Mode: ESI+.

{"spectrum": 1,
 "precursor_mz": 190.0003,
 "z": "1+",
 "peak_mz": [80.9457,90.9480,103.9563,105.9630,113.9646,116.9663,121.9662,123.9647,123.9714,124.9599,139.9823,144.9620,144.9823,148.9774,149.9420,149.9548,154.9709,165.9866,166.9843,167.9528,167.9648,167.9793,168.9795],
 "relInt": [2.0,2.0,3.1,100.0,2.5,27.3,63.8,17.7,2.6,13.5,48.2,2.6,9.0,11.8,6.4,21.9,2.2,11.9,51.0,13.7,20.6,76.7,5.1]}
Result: Likely inorganic or metal-containing ion. Elutes at 8.2 min.

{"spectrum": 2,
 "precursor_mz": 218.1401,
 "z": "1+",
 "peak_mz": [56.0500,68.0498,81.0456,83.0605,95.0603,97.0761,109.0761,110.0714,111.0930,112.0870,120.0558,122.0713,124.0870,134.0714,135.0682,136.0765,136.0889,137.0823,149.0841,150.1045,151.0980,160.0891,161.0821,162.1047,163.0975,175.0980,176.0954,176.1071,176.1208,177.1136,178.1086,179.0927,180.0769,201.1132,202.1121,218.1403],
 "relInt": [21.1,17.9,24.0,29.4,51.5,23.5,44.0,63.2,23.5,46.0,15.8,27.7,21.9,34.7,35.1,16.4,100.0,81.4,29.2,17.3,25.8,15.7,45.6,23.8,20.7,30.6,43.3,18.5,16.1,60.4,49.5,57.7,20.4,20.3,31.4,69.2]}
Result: Tentative composition C10H20NO4+. A better scan would help confirm this. Elutes at 7.6 min.

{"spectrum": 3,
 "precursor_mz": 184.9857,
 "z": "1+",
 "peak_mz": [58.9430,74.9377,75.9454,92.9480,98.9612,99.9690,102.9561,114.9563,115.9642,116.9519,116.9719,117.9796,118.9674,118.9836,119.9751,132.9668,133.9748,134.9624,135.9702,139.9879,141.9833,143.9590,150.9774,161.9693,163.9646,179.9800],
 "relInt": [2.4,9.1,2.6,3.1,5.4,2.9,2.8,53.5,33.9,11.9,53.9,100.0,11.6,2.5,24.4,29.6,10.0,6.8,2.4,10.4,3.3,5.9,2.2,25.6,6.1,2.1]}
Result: Likely inorganic or metal-containing ion. Elutes at 7.8 min.

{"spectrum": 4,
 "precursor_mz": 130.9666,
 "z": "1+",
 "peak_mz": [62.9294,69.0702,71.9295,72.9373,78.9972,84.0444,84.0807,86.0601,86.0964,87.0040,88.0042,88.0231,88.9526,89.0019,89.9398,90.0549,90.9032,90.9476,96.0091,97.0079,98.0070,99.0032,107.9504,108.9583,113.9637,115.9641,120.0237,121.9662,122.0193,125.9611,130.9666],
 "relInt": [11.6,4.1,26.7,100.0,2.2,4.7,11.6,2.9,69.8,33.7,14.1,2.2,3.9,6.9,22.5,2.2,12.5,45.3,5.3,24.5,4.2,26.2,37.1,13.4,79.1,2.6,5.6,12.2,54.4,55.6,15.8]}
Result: Likely iron adduct ion: FeC2H5NO2+. Elutes at 8.8 min.

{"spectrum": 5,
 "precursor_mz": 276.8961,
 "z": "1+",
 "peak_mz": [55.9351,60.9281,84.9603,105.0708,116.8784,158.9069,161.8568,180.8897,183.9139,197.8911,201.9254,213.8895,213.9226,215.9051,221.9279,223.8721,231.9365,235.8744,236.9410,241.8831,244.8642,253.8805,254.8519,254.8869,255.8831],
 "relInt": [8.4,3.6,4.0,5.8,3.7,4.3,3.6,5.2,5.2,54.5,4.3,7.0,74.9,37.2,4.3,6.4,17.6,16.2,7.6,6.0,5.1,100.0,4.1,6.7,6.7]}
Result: Likely inorganic or metal-containing ion. Elutes at 8.3 min.

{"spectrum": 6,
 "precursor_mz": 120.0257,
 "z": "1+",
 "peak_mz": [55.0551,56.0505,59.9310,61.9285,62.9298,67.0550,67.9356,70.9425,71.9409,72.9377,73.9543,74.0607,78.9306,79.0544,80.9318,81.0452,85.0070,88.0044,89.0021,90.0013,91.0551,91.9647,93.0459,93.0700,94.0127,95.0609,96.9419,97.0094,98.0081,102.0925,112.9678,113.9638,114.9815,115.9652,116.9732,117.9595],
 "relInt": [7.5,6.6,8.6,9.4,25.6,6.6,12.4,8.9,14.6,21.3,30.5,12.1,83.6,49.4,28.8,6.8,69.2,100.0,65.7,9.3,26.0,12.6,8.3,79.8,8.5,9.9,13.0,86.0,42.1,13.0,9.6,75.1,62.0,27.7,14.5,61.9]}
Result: Small ions: 55.0551 C4H7+. Elutes at 7.8 min.

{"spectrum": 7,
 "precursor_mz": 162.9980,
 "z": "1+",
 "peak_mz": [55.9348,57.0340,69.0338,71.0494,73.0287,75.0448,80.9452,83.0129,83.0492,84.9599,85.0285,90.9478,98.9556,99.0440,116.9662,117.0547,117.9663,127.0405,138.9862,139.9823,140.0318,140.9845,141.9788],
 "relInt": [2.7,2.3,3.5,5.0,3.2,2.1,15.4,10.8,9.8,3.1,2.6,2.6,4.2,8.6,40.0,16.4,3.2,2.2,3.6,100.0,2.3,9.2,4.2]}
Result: Likely inorganic or metal-containing ion. A better scan would help confirm this. Elutes at 9.0 min.

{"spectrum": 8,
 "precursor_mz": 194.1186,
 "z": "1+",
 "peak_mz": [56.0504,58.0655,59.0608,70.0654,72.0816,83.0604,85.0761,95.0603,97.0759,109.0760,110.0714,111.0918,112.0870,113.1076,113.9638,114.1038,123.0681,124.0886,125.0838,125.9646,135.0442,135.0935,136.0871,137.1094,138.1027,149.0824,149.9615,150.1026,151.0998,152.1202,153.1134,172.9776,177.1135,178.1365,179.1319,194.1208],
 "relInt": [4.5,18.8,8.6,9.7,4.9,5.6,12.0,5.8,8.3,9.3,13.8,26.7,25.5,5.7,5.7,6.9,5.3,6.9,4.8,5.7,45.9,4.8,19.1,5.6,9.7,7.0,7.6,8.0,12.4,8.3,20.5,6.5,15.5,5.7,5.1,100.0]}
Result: Losses from the precursor: C3H9N to 135.0442. Small ions: 113.1076 C6H13N2+, 85.0761 C4H9N2+, 72.0816 C4H10N+, 70.0654 C4H8N+, 59.0608 C2H7N2+, 58.0655 C3H8N+, 56.0504 C3H6N+. Often a marker: 70.0654 (proline immonium); isomers are possible. Elutes at 7.8 min.

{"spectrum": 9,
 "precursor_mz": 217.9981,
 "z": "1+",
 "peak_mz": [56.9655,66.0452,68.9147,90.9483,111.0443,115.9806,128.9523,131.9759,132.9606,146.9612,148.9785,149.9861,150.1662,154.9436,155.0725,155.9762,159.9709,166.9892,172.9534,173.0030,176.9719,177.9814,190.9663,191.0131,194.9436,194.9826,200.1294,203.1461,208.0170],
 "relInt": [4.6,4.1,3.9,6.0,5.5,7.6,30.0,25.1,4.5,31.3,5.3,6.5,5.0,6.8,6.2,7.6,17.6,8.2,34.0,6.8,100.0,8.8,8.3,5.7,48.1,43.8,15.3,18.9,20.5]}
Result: Likely inorganic or metal-containing ion. Elutes at 8.2 min.

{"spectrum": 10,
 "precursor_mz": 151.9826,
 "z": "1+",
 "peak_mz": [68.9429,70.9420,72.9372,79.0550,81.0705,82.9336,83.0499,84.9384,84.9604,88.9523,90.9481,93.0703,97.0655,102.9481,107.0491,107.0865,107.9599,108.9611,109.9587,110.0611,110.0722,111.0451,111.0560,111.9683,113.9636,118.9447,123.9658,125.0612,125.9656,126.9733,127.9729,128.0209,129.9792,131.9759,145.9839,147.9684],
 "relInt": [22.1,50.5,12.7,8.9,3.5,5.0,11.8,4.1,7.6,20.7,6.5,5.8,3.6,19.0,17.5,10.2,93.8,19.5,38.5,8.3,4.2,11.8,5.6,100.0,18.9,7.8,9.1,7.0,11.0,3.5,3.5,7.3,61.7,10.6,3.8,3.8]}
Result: Likely inorganic or metal-containing ion. Elutes at 8.2 min.

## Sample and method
Organism or sample type: Mus musculus
Instrument: Q-Exactive
Preparation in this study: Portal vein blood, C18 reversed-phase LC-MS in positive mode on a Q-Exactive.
Time: 6 weeks
Treatment: intermittent hypoxia (IHH)
Latitude and longitude as deposited: 32.84 N, 117.26 W
Method: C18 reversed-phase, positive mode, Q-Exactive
Genotype: LDLR knockout
Medium: high-fat diet
Material: portal vein blood
Data set: Mouse Blood Metabolites
